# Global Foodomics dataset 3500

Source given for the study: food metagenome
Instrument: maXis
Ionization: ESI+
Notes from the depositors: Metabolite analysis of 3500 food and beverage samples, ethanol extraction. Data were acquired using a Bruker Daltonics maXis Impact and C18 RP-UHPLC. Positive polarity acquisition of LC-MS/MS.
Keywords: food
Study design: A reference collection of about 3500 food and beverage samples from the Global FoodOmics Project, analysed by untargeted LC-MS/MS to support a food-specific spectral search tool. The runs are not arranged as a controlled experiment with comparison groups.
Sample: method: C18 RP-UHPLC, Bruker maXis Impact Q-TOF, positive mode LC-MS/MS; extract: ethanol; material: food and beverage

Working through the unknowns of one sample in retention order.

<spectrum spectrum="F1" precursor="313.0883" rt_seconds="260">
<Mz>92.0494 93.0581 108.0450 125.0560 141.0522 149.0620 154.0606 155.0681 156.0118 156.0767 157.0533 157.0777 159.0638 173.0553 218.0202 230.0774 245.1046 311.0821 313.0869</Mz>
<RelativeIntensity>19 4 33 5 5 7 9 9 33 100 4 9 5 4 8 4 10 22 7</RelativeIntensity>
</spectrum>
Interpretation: Small ions: 156.0767 C6H10N3O2+, 154.0606 C6H8N3O2+, 92.0494 C6H6N+. Formula: undetermined. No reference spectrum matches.

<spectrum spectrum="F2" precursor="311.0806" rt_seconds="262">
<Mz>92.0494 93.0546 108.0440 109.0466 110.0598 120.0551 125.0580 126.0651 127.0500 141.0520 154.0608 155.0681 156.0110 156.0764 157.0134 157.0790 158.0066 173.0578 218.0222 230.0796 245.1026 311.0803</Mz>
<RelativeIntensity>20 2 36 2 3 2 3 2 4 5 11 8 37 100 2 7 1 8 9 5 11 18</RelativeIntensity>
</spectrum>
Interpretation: [M+H]+ of C12H14N4O4S, probably Sulfadimethoxine, COc1cc(NS(=O)(=O)c2ccc(N)cc2)nc(OC)n1. Class: Benzene and substituted derivatives.
Structure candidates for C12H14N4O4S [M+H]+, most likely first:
  79% Sulfadimethoxine, COc1cc(NS(=O)(=O)c2ccc(N)cc2)nc(OC)n1
  9% sulphamoprine, COc1cc(OC)nc(NS(=O)(=O)c2ccc(N)cc2)n1
  5% Sulfadoxine, COc1ncnc(NS(=O)(=O)c2ccc(N)cc2)c1OC
  7% none of these
Peak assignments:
  92.0494 C6H6N+ (piece *c1ccc(N)cc1)
  108.0440 C6H6NO+
  154.0608 C6H8N3O2+ (piece *Nc1cc(OC)nc(OC)n1)
  156.0110 C6H6NO2S+ (piece *S(=O)(=O)c1ccc(N)cc1)
  156.0764 C6H10N3O2+ (piece *Nc1cc(OC)nc(OC)n1)
  218.0222 C6H8N3O4S+ (piece *S(=O)(=O)Nc1cc(OC)nc(OC)n1)
  245.1026 C12H13N4O2+ (loss of H2O2S)
  311.0803 C12H15N4O4S+ (precursor)

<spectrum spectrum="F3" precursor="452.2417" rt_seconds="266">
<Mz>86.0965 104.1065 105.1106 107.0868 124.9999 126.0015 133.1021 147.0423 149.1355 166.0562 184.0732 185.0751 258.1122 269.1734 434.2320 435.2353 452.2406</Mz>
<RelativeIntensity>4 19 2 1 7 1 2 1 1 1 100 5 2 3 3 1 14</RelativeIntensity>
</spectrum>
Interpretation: Tentatively the lipid LPC 12:2;O (C20H38NO8P, [M+H]+).
Peak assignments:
  86.0965 C5H12N+
  104.1065 C5H14NO+
  124.9999 C2H6O4P+
  184.0732 C5H15NO4P+
  452.2406 C20H39NO8P+ (precursor)

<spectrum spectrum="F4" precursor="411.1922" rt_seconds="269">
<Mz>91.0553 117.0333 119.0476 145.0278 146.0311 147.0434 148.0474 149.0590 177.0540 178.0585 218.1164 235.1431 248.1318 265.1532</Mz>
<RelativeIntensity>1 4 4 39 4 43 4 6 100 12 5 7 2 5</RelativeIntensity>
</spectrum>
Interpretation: [M+H]+ of C23H26N2O5, probably COc1cc(C=CC(=O)NCCCCNC(=O)C=Cc2ccc(O)cc2)ccc1O. Class: Cinnamic acids and derivatives.
Structure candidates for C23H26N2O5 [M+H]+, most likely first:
  72% COc1cc(C=CC(=O)NCCCCNC(=O)C=Cc2ccc(O)cc2)ccc1O
  4% Coumaroyl feruloylputrescine, COc1cc(C=CC(=O)N(CCCCN)C(=O)C=Cc2ccc(O)cc2)ccc1O
  24% none of these
Peak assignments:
  117.0333 C8H5O+
  145.0278 C9H5O2+
  147.0434 C9H7O2+ coumaroyl acylium
  149.0590 C9H9O2+
  177.0540 C10H9O3+ feruloyl acylium
  218.1164 C13H16NO2+ (piece *CCCCNC(=O)C=Cc1ccc(O)cc1)
  235.1431 C13H19N2O2+ (piece *NCCCCNC(=O)C=Cc1ccc(O)cc1)
  265.1532 C14H21N2O3+ (loss of C9H6O2)

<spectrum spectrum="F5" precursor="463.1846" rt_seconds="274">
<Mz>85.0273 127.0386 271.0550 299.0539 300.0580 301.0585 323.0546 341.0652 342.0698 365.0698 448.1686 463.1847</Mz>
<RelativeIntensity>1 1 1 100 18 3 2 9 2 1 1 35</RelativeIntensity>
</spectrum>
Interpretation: Tentatively Diferuloyl putrescine, COc1cc(C=CC(=O)NCCCCNC(=O)C=Cc2ccc(O)c(OC)c2)ccc1O (C24H28N2O6, [M+Na]+). Class: Cinnamic acids and derivatives. A better scan would help confirm this.
Structure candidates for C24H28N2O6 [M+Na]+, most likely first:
  64% Diferuloyl putrescine, COc1cc(C=CC(=O)NCCCCNC(=O)C=Cc2ccc(O)c(OC)c2)ccc1O
  6% COc1ccc(C=CC(=O)NCCCCNC(=O)C=Cc2ccc(OC)c(O)c2)cc1O
  30% none of these
Peak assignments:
  299.0539 C16H11O6+ (loss of C8H17N2Na)
  463.1847 C24H28N2NaO6+ (precursor)

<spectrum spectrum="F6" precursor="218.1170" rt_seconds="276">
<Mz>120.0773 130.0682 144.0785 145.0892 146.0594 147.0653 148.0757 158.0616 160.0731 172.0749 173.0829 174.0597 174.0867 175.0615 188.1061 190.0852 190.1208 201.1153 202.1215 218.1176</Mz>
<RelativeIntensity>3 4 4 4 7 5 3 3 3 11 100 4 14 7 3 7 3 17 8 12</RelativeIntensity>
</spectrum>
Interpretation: Likely formula C13H15NO2 ([M+H]+, ion C13H16NO2+).
Peak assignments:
  146.0594 C9H8NO+ (loss of C4H8O)
  172.0749 C11H10NO+ (loss of C2H6O)
  173.0829 C11H11NO+•
  190.0852 C11H12NO2+ (loss of C2H4)
  218.1176 C13H16NO2+ (precursor)

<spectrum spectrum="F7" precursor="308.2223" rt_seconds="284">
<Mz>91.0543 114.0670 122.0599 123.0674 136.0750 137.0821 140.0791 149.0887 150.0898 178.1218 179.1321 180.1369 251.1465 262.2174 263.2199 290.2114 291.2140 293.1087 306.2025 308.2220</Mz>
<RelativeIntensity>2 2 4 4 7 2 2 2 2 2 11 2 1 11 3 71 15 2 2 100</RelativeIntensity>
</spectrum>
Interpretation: Likely formula C18H29NO3 ([M+H]+, ion C18H30NO3+). A better scan would help confirm this.
Peak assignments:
  122.0599 C7H8NO+ (loss of C11H22O2)
  136.0750 C8H10NO+ (loss of C10H20O2)
  290.2114 C18H28NO2+ (loss of H2O)
  308.2220 C18H30NO3+ (precursor)

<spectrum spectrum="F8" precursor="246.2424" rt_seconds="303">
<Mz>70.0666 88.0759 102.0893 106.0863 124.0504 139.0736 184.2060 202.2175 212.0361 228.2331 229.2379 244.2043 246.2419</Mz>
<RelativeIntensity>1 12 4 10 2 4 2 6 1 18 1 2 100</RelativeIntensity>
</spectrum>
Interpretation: Composition C14H32NO2+; not identified further. A better scan would help confirm this.

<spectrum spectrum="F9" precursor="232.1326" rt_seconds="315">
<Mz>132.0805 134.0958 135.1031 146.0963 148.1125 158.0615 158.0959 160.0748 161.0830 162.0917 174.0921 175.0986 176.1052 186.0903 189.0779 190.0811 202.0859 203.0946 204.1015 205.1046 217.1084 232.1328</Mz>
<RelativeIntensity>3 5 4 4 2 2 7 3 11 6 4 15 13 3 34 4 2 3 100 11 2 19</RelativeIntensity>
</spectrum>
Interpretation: Likely formula C14H17NO2 ([M+H]+, ion C14H18NO2+).
Structure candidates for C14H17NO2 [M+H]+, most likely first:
  17% 6-ethoxy-2,2,4-trimethylquinolin-8-one, CCOC1=CC(=O)C2=NC(C)(C)C=C(C)C2=C1
  83% none of these
Peak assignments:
  134.0958 C9H12N+ (loss of C5H6O2)
  146.0963 C10H12N+ (loss of C4H6O2)
  158.0959 C11H12N+ (loss of C3H6O2)
  161.0830 C10H11NO+•
  162.0917 C10H12NO+ (loss of C4H6O)
  175.0986 C11H13NO+•
  189.0779 C11H11NO2+•
  204.1015 C12H14NO2+ (loss of C2H4)
  232.1328 C14H18NO2+ (precursor)

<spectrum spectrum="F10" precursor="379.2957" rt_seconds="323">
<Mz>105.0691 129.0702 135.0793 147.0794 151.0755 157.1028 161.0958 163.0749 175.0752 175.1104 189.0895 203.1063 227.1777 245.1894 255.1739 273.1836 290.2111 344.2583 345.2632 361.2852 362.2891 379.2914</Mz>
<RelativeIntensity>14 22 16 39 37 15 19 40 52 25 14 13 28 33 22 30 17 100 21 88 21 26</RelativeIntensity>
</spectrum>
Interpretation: Tentative composition C22H39N2O3+.
Peak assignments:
  105.0691 C8H9+
  129.0702 C10H9+
  135.0793 C9H11O+
  147.0794 C10H11O+
  151.0755 C9H11O2+
  161.0958 C11H13O+
  163.0749 C10H11O2+
  175.0752 C11H11O2+
  175.1104 C12H15O+
  189.0895 C12H13O2+ (loss of C10H26N2O)
  203.1063 C13H15O2+ (loss of C9H24N2O)
  245.1894 C17H25O+ (loss of C5H14N2O2)
  290.2111 C18H28NO2+ (loss of C4H11NO)
  344.2583 C22H34NO2+ (loss of H2O + NH3)
  361.2852 C22H37N2O2+ (loss of H2O)
  379.2914 C22H39N2O3+ (precursor)

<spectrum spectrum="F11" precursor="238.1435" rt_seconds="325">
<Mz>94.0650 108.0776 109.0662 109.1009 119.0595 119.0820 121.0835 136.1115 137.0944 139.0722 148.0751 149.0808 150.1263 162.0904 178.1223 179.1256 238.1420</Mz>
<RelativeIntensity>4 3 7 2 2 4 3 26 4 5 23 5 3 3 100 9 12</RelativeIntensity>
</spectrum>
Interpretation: Likely formula C13H19NO3 ([M+H]+, ion C13H20NO3+).
Peak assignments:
  136.1115 C9H14N+ (loss of C4H6O3)
  148.0751 C9H10NO+ (loss of C4H10O2)
  178.1223 C11H16NO+ (loss of C2H4O2)
  238.1420 C13H20NO3+ (precursor)

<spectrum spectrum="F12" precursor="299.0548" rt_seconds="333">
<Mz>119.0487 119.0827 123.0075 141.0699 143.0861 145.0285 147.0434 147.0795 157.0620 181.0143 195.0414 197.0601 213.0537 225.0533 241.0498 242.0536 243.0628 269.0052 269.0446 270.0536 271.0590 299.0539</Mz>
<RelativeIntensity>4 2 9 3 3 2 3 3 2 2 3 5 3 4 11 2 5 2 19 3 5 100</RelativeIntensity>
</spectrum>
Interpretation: Tentatively Irilone, O=c1c(-c2ccc(O)cc2)coc2cc3c(c(O)c12)OCO3 (C16H10O6, [M+H]+). Class: Isoflavonoids.
Structure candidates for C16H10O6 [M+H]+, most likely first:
  64% Irilone, O=c1c(-c2ccc(O)cc2)coc2cc3c(c(O)c12)OCO3
  3% 8,9-dihydroxy-7-phenyl-[1,3]dioxolo[4,5-g]chromen-6-one, O=c1oc2cc3c(c(O)c2c(O)c1-c1ccccc1)OCO3
  33% none of these
Peak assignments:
  119.0487 C8H7O+ (loss of C8H4O5)
  145.0285 C9H5O2+ (loss of C7H6O4)
  147.0434 C9H7O2+ (loss of C7H4O4)
  197.0601 C13H9O2+ (loss of C3H2O4)
  213.0537 C13H9O3+ (loss of C3H2O3)
  225.0533 C14H9O3+ (loss of C2H2O3)
  241.0498 C14H9O4+ (loss of C2H2O2)
  269.0446 C15H9O5+ (loss of CH2O)
  271.0590 C15H11O5+ (loss of CO)
  299.0539 C16H11O6+ (precursor)

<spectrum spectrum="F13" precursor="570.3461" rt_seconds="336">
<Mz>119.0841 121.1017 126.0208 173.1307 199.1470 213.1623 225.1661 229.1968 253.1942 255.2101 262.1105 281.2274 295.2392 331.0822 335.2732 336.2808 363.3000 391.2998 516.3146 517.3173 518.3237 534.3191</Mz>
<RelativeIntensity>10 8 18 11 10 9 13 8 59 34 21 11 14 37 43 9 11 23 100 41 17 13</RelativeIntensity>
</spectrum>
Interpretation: Likely formula C30H51NO7S ([M+H]+, ion C30H52NO7S+). Class: Steroids and steroid derivatives.
Structure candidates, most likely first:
  10% CC(C=CC(C)C1CCC2C3C(O)CC4CC(O)CCC4(C)C3CC(O)C12C)C(C)C(=O)NCCS(=O)(=O)O as [M+H]+ (in silico)
  4% CC(CCC(C)(O)C(C)C(=O)NCCS(=O)(=O)O)C1CCC2C3C(O)CC4CC(O)CCC4(C)C3CC(O)C12C as [M+H-H2O]+ (in silico)
  86% none of these
Peak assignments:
  121.1017 C9H13+
  126.0208 C2H8NO3S+
  199.1470 C15H19+
  213.1623 C16H21+
  225.1661 C14H25S+
  229.1968 C14H29S+
  253.1942 C19H25+
  255.2101 C19H27+
  262.1105 C11H20NO4S+
  391.2998 C28H39O+ (loss of C2H13NO6S)
  516.3146 C30H46NO4S+ (loss of 3 H2O)

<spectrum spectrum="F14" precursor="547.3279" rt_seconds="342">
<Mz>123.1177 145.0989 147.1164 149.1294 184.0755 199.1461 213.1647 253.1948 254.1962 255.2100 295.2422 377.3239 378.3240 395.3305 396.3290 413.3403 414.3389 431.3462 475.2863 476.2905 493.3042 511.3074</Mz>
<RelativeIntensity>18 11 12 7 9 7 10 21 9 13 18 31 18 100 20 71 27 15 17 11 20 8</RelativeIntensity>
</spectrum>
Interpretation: Likely formula C28H50O8S ([M+H]+, ion C28H51O8S+).

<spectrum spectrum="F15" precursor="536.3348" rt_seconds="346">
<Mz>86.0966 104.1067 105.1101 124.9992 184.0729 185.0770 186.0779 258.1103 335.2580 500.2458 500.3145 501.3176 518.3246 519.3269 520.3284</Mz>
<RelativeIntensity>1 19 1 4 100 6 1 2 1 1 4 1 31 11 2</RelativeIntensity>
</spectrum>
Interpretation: Likely formula C26H50NO8P ([M+H]+, ion C26H51NO8P+). Class: Glycerophospholipids.
Peak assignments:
  104.1067 C5H14NO+
  184.0729 C5H15NO4P+
  518.3246 C26H49NO7P+ (loss of H2O)
